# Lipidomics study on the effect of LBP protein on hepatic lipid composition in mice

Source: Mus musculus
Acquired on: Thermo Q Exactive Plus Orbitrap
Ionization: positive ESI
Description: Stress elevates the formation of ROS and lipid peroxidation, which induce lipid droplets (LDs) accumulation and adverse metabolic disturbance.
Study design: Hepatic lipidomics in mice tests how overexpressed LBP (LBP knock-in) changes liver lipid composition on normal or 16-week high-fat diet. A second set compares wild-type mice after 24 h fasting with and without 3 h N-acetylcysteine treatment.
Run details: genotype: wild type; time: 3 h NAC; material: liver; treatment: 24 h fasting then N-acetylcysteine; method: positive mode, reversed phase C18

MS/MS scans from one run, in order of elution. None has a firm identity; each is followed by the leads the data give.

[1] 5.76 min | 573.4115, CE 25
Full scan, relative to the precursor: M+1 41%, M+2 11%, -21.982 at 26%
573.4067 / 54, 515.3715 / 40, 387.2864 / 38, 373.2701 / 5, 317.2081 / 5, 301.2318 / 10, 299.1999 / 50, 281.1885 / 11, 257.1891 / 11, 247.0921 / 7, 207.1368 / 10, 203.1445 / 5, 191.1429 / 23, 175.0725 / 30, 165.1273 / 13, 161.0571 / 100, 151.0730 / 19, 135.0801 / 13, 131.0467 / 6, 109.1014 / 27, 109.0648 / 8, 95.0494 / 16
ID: Small ions: 109.1014 C8H13+, 95.0494 C6H7O+.

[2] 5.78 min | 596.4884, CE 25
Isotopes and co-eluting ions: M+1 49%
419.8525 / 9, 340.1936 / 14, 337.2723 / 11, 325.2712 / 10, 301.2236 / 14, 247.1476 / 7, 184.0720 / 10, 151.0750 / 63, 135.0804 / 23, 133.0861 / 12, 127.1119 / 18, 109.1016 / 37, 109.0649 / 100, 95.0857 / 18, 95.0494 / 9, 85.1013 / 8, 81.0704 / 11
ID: Small ions: 133.0861 C6H13O3+, 127.1119 C8H15O+, 109.1016 C8H13+, 109.0649 C7H9O+, 95.0857 C7H11+, 95.0494 C6H7O+, 85.1013 C6H13+, 81.0704 C6H9+.

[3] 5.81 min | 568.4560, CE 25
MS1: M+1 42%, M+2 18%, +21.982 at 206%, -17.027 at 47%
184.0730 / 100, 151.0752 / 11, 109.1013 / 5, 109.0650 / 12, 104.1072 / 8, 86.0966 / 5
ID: Small ions: 109.0650 C7H9O+, 104.1072 C5H14NO+.

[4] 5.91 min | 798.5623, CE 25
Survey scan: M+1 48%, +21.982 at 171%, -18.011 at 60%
780.5535 / 5 = C44H79NO8P+ (loss of H2O), 739.4800 / 4, 639.4979 / 4, 615.4984 / 6 = C39H67O5+ (loss of C5H14NO4P), 313.2730 / 12 = C19H37O3+, 184.0731 / 100 = C5H15NO4P+, 86.0969 / 6 = C5H12N+
ID: Likely the lipid PC 36:4;O (C44H80NO9P, [M+H]+).

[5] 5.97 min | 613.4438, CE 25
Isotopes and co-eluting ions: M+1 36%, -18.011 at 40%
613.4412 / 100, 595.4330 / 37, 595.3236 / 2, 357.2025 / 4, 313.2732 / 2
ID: Ranked ion formulas (unconfirmed): C33H61N2O8+ (61% of fragment height).

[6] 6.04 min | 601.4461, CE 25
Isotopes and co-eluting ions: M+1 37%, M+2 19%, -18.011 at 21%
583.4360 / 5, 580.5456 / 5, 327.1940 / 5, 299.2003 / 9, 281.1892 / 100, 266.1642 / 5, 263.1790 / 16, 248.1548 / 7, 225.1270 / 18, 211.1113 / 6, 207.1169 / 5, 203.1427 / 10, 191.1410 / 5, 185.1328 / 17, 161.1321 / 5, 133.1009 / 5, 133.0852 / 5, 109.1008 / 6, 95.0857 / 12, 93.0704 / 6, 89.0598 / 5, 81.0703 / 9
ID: Ion formula probably C37H61O6+.

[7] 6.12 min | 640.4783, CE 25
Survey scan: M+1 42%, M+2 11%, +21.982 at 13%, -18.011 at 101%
460.2871 / 14, 399.0977 / 14, 363.2998 / 17, 301.2452 / 23, 301.2117 / 24, 145.1016 / 19 = C11H13+, 135.1168 / 17 = C10H15+, 135.0804 / 16 = C9H11O+, 123.1168 / 100 = C9H15+, 121.1019 / 23 = C9H13+, 121.0650 / 18 = C8H9O+, 119.0855 / 18 = C9H11+, 110.9390 / 15, 109.1015 / 42 = C8H13+, 109.0651 / 22 = C7H9O+, 95.0860 / 17 = C7H11+, 95.0493 / 40 = C6H7O+, 83.0497 / 14 = C5H7O+, 81.0704 / 44 = C6H9+
ID: Likely formula C36H62O8 ([M+NH4]+, ion C36H66NO8+).

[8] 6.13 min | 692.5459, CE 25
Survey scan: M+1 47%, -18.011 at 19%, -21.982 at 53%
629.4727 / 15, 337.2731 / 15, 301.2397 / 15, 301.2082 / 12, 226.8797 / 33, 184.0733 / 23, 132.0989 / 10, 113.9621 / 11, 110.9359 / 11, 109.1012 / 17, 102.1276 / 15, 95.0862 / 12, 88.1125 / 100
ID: Small ions: 109.1012 C8H13+, 102.1276 C6H16N+, 95.0862 C7H11+, 88.1125 C5H14N+.

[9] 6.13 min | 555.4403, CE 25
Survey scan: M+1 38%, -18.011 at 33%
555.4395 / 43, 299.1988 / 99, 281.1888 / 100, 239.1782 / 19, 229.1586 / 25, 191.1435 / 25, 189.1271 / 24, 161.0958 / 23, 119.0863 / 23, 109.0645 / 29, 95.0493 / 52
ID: Small ions: 119.0863 C9H11+, 95.0493 C6H7O+.

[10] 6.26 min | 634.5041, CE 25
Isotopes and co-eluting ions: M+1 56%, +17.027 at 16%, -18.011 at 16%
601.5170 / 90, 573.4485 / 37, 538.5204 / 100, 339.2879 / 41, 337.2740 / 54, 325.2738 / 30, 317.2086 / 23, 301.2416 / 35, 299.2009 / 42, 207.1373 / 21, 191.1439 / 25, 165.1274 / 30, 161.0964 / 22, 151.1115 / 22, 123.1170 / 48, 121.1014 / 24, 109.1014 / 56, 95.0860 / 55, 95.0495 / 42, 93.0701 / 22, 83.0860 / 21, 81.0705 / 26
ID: Small ions: 123.1170 C9H15+, 121.1014 C9H13+, 109.1014 C8H13+, 95.0860 C7H11+, 95.0495 C6H7O+, 93.0701 C7H9+, 83.0860 C6H11+, 81.0705 C6H9+.

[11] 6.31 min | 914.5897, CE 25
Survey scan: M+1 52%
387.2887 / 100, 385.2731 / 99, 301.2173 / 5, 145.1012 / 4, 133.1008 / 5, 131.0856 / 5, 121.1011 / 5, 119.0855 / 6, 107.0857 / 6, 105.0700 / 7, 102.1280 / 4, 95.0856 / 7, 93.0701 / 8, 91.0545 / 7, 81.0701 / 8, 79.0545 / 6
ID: Small ions: 121.1011 C9H13+, 119.0855 C9H11+, 107.0857 C8H11+, 105.0700 C8H9+, 95.0856 C7H11+, 93.0701 C7H9+, 91.0545 C7H7+, 81.0701 C6H9+, 79.0545 C6H7+.

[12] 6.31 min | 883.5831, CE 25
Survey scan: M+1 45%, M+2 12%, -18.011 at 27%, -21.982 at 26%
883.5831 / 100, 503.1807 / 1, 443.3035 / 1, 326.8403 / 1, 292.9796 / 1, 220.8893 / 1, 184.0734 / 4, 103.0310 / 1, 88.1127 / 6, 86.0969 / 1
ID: Small ions: 88.1127 C5H14N+, 86.0969 C5H12N+.

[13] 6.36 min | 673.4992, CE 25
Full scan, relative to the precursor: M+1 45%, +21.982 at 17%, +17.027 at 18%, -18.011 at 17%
673.5009 / 100 = C39H70NaO7+ precursor, 627.4288 / 1, 453.0183 / 1, 391.2438 / 8, 339.2870 / 1 = C19H40NaO3+, 335.2185 / 12 = C18H32NaO4+, 301.2341 / 2, 228.2325 / 1, 184.0739 / 2 = C9H12O4+•, 166.1006 / 1, 163.7970 / 1, 151.0755 / 1 = C9H11O2+, 133.0858 / 1, 109.1013 / 1 = C8H13+, 95.0859 / 1 = C7H11+, 95.0492 / 1 = C6H7O+, 81.0703 / 1 = C6H9+
ID: Ion formula probably C39H70NaO7+.

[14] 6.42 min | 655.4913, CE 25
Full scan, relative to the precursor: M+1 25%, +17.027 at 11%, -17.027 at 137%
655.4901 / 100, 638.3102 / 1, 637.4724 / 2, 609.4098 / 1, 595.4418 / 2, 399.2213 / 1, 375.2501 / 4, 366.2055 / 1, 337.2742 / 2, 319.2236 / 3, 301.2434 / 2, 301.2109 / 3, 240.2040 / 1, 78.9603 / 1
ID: Ion formula probably C39H68NaO6+. This scan alone may not settle the call.

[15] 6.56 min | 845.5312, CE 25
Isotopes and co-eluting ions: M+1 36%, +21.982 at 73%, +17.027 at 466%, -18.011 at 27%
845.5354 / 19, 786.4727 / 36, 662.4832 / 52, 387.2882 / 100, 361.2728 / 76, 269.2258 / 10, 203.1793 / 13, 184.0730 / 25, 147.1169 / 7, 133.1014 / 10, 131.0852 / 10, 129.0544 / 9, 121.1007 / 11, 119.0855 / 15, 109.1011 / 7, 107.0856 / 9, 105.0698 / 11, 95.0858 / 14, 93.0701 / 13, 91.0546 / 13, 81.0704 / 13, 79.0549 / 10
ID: Ion formula probably C48H78O10P+.
